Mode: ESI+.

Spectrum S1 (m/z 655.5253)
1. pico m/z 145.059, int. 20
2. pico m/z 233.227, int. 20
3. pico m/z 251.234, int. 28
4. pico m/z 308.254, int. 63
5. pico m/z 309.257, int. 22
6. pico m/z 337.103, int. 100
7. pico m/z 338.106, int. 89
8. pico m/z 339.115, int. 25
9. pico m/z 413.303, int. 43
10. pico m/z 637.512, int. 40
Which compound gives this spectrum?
Ion formula probably C37H71N2O7+. RT = 9.4 min

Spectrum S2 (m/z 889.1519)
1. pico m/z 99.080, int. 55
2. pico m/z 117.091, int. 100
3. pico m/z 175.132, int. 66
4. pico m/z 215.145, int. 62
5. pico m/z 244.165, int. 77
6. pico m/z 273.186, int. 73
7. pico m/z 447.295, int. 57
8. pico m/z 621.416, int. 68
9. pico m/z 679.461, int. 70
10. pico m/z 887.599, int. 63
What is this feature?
Fragments with one fitting formula: 117.091 C6H13O2+. Formula: undetermined. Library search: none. RT = 9.4 min

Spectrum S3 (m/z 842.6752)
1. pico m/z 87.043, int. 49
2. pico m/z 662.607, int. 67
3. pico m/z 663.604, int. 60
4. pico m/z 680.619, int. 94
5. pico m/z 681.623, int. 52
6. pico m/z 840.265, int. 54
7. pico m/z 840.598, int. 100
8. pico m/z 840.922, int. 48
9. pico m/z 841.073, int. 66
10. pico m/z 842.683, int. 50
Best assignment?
Ion formula C48H92NO10+; adduct and structure open. A better scan would help confirm this. RT = 9.4 min

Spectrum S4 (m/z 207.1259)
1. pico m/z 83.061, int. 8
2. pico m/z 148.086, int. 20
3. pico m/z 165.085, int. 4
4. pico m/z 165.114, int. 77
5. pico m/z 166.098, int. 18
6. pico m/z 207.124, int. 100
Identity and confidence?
Mass differences fit C2H2O to 165.114. Fragments with one fitting formula: 83.061 C4H7N2+. Formula: undetermined. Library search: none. RT = 9.4 min

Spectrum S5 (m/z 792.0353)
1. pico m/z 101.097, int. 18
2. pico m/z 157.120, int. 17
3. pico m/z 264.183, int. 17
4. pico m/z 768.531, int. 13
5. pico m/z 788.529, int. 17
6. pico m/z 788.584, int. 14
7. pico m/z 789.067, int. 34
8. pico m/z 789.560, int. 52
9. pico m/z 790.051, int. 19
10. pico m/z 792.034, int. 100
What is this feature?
Formula: undetermined. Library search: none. RT = 9.5 min

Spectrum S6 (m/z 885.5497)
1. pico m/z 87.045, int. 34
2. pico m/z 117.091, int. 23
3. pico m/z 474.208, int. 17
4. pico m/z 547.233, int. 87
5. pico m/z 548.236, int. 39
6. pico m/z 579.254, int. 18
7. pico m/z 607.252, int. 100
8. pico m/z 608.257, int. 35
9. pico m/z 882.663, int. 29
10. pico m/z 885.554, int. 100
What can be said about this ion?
C55H73N4O6+; most likely C55H72N4O6 as [M+H]+. No structure assigned. Confidence 0.76. RT = 9.5 min.
Peak formulas, by exact mass: 117.091 C6H13O2+; 547.233 C33H31N4O4+; 607.252 C35H35N4O6+; 885.554 C55H73N4O6+ (precursor)
Ranked candidates for C55H72N4O6 [M+H]+: Pheophytin-b, C=Cc1c(C)c2cc3nc(c4c5[nH]c(cc6nc(cc1[nH]2)C(C=O)=C6CC)c(C)c5C(=O)C4C(=O)OC)C(CCC(=O)OCC=C(C)CCCC(C)CCCC(C)CCCC(C)C)C3C (30%); C=CC1=C(C)C2=NC1=CC1=NC(=CC3=NC4=C(C5=NC(=C2)C(C)C5CCC(=O)OCC=C(C)CCCC(C)CCCC(C)CCCC(C)C)C(O)(C(=O)OC)C(=O)C4=C3C)C(CC)=C1C (4%); other (66%)

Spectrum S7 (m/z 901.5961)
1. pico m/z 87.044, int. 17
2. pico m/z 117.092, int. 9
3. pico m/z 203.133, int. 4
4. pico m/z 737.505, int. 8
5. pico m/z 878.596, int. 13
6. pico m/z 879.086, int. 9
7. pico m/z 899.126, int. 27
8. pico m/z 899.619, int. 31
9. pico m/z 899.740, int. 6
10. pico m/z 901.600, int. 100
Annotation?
Fragments with one fitting formula: 117.092 C6H13O2+, 87.044 C4H7O2+. Formula: undetermined. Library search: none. RT = 9.5 min

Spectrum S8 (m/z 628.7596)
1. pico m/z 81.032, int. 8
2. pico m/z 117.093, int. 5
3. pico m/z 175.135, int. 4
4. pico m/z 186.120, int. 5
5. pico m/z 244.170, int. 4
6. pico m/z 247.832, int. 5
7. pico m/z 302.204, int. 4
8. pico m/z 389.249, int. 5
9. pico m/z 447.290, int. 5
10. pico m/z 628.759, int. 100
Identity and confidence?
Reads as inorganic or metal-containing ion. A better scan would help confirm this. Confidence 0.75. RT = 9.5 min

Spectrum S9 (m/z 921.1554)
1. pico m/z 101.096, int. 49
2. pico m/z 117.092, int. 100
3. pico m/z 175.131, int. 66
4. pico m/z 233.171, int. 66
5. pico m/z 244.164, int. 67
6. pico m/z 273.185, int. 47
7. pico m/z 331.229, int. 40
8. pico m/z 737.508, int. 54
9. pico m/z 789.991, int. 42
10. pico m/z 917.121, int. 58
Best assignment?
Fragments with one fitting formula: 117.092 C6H13O2+, 101.096 C6H13O+. Formula: undetermined. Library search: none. RT = 9.5 min

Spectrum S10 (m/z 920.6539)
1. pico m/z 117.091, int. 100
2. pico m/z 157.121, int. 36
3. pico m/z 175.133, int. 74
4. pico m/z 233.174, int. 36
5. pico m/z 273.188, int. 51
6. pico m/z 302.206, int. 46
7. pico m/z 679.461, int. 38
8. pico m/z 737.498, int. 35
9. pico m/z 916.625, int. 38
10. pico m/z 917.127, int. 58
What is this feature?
Formula: undetermined. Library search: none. RT = 9.5 min

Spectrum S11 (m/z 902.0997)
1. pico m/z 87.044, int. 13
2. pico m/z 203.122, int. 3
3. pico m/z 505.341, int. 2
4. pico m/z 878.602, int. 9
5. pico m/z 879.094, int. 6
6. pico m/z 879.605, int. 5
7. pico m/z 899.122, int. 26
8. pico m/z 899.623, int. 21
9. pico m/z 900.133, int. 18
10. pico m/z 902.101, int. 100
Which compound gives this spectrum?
Fragments with one fitting formula: 87.044 C4H7O2+. Formula: undetermined. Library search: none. RT = 9.5 min

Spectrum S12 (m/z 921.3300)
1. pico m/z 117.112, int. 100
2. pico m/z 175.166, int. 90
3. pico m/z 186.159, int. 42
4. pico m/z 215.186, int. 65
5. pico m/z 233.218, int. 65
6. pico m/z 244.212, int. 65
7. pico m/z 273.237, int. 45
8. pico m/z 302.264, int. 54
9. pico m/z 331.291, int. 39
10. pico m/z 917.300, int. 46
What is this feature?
Fragments with one fitting formula: 117.112 C4H13N4+. Formula: undetermined. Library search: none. RT = 9.5 min

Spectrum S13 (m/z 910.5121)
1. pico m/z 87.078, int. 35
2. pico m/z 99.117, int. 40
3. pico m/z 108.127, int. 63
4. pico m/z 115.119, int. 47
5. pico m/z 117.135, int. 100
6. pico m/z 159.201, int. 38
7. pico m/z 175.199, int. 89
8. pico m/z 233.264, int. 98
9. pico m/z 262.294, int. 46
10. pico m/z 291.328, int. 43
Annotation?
Fragments with one fitting formula: 99.117 C7H15+. Formula: undetermined. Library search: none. RT = 9.6 min

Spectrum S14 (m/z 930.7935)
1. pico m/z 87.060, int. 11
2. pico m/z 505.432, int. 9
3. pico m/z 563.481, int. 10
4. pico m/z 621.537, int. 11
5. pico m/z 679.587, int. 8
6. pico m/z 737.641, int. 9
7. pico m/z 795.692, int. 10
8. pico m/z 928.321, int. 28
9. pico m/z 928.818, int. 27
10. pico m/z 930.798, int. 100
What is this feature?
Formula: undetermined. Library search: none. RT = 9.6 min

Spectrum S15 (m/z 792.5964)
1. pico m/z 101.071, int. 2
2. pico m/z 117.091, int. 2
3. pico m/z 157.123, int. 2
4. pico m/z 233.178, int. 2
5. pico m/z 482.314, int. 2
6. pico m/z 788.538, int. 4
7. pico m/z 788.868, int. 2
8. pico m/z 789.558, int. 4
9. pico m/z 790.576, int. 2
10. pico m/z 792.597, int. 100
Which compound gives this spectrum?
Ion formula probably C44H83NNaO9+. Another ion of the same compound would help confirm this. RT = 9.7 min

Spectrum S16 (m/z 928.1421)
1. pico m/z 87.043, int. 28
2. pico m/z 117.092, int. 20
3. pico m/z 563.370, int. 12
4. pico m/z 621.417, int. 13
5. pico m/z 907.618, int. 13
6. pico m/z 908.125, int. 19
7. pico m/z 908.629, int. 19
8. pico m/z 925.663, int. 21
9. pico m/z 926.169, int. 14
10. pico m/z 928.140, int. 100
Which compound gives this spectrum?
Fragments with one fitting formula: 117.092 C6H13O2+, 87.043 C4H7O2+. Formula: undetermined. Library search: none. RT = 9.7 min

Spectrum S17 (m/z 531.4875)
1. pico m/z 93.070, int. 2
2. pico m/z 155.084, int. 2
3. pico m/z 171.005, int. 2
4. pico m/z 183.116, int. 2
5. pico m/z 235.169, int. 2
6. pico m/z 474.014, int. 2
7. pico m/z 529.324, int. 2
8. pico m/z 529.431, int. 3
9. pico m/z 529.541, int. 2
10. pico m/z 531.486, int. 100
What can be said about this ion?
Ion formula probably C32H64N2NaO2+. Another ion of the same compound would help confirm this. RT = 9.7 min

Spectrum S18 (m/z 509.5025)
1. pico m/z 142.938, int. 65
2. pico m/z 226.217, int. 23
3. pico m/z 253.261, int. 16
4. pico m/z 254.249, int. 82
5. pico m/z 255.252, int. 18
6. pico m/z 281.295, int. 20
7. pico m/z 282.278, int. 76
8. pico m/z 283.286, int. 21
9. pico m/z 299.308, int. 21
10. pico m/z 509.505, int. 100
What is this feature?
Ion formula C32H65N2O2+; adduct and structure open. A better scan would help confirm this. RT = 9.7 min

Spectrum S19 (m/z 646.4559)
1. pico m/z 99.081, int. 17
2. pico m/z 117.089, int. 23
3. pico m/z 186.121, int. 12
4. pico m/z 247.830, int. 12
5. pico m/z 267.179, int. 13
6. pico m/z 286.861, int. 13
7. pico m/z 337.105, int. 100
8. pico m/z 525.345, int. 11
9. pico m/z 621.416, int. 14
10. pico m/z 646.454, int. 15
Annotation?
Fragments with one fitting formula: 99.081 C6H11O+. Formula: undetermined. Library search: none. RT = 9.7 min

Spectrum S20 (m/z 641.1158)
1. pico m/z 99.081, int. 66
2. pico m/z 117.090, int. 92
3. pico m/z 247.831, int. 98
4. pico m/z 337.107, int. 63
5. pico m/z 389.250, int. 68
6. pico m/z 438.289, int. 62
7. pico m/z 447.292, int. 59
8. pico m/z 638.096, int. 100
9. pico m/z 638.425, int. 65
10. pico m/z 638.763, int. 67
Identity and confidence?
Ion formula probably C30H25O16+. A better scan would help confirm this. Much of the strong signal is not assigned to this ion. RT = 9.7 min

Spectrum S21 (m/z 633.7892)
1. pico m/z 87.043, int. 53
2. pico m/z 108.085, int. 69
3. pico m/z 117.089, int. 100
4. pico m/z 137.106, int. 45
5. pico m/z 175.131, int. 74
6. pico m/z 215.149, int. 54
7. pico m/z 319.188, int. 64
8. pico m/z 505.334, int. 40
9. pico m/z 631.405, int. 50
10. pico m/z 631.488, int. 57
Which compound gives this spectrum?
Fragments with one fitting formula: 137.106 C8H13N2+, 87.043 C4H7O2+. Formula: undetermined. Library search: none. RT = 9.8 min

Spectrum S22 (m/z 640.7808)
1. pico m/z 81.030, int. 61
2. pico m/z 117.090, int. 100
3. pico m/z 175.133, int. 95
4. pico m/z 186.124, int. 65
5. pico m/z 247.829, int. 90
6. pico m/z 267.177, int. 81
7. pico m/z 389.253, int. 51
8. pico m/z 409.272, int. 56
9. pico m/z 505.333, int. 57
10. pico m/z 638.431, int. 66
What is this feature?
Formula: undetermined. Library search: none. RT = 9.8 min

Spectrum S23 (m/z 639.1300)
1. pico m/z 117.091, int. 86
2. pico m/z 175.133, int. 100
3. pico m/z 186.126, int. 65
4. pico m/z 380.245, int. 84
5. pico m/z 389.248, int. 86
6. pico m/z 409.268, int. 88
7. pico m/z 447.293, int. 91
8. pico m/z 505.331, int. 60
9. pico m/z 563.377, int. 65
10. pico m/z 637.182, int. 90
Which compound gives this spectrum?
Formula: undetermined. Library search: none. RT = 9.8 min

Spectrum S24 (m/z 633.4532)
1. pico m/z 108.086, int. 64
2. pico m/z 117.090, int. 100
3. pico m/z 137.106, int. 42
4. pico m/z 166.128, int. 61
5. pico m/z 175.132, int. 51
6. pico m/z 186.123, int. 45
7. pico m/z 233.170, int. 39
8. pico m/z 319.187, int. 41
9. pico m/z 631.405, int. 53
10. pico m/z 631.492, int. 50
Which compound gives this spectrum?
Fragments with one fitting formula: 137.106 C8H13N2+. Formula: undetermined. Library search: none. RT = 9.8 min

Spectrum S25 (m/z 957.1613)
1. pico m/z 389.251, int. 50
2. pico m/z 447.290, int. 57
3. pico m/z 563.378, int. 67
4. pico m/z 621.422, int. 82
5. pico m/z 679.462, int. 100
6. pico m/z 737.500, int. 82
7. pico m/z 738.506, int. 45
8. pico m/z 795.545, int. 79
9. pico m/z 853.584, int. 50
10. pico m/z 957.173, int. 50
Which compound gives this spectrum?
Formula: undetermined. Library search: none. RT = 9.8 min

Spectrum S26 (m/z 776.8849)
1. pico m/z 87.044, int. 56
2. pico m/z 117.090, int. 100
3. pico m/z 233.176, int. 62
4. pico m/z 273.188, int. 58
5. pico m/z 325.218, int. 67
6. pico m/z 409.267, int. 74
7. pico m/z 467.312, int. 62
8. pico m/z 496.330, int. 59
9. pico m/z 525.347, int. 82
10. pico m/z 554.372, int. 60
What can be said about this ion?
Fragments with one fitting formula: 87.044 C4H7O2+. Formula: undetermined. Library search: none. RT = 9.8 min

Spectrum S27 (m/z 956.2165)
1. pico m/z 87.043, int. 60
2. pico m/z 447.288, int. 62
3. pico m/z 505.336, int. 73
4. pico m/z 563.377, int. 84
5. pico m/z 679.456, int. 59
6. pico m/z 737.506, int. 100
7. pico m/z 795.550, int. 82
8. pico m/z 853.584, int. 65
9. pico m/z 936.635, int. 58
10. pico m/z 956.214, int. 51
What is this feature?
Fragments with one fitting formula: 87.043 C4H7O2+. Formula: undetermined. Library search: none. RT = 9.8 min

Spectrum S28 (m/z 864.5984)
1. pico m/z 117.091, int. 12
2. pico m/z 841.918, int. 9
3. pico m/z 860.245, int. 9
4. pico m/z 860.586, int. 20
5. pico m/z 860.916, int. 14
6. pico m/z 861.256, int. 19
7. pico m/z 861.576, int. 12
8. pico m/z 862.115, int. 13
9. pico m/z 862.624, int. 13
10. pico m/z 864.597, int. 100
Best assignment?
Fragments with one fitting formula: 117.091 C6H13O2+. Formula: undetermined. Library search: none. RT = 9.9 min

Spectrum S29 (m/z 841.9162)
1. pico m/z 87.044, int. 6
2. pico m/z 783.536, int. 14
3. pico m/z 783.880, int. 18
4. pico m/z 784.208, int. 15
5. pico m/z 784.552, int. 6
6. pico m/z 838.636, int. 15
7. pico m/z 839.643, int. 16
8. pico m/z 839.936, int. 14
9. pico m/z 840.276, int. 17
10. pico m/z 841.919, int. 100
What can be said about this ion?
Fragments with one fitting formula: 87.044 C4H7O2+. Formula: undetermined. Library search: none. RT = 9.9 min

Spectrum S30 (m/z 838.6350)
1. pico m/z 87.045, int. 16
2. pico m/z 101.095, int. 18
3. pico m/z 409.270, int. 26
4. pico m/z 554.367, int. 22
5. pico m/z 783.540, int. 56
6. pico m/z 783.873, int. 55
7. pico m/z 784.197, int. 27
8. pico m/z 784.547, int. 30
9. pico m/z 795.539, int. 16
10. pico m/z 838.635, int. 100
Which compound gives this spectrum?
Ion formula probably C46H89NNaO10+. Another ion of the same compound would help confirm this. Much of the strong signal is not assigned to this ion. RT = 9.9 min

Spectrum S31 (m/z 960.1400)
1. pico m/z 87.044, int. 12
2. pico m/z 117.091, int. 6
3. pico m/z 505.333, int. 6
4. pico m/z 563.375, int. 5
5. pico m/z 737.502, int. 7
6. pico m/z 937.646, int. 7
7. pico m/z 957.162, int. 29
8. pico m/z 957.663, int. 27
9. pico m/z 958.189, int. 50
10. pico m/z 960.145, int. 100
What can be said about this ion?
Fragments with one fitting formula: 117.091 C6H13O2+, 87.044 C4H7O2+. Formula: undetermined. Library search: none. RT = 9.9 min

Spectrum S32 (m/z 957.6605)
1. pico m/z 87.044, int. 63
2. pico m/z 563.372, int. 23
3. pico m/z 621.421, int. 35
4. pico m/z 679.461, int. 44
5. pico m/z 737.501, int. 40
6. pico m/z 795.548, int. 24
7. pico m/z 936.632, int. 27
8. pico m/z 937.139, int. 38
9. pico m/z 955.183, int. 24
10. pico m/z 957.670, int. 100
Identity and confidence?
Fragments with one fitting formula: 87.044 C4H7O2+. Formula: undetermined. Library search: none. RT = 9.9 min

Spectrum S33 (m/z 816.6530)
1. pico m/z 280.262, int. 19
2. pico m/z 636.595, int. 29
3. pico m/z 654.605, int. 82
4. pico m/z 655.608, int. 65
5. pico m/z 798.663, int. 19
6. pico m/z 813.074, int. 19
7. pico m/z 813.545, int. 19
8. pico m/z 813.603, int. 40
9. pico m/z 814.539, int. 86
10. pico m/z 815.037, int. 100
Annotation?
Ion formula probably C46H90NO10+. RT = 9.9 min

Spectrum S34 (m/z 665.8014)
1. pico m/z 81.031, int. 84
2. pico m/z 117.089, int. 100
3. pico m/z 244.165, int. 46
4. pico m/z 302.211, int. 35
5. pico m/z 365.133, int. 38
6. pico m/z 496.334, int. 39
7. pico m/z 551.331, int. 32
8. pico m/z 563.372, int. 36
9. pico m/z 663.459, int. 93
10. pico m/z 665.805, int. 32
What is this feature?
Reads as inorganic or metal-containing ion. A better scan would help confirm this. Confidence 0.78. RT = 9.9 min

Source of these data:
Source: Homo sapiens
Acquired on: maXis
Material: feces
Project: Danone fermentation study
Keywords: fecal, fermentation, fermented foods
